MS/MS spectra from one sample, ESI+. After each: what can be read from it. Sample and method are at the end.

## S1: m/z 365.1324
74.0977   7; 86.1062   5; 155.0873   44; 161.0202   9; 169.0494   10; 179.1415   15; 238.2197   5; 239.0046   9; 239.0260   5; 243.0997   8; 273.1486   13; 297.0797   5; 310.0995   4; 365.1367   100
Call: Ion formula probably C20H22NaO5+. tR 1574 s.

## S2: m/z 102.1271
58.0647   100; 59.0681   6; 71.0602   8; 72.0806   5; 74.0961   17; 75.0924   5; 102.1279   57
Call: [M+H]+ of C6H15N, probably Triethylamine, CCN(CC)CC. Likely class: Organonitrogen compounds. This scan alone may not settle the call. (p = 0.78). tR 1566 s.
Assigned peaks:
58.0647 C3H8N+ loss of C3H8
72.0806 C4H10N+ loss of C2H6
74.0961 C4H12N+ loss of C2H4
102.1279 C6H16N+ precursor
Ranked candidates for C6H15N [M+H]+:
0.78 Triethylamine, CCN(CC)CC
0.22 none of these

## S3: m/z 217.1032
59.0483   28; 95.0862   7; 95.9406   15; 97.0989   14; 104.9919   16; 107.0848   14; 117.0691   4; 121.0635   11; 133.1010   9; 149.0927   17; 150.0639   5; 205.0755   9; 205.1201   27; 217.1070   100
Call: Low-mass fragments fit 133.1010 C10H13+, 117.0691 C9H9+, 107.0848 C8H11+. Formula: undetermined. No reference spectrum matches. tR 1589 s.

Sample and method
Sample origin: Streptomyces sp.
Sample metadata: strain: CBMAI 2043; material: culture broth; extract: XAD resin adsorption; medium: GYM
Study: Endophytic Streptomyces sp. CBMAI 2043
Keywords: Streptomyces, endophytic, Citrus
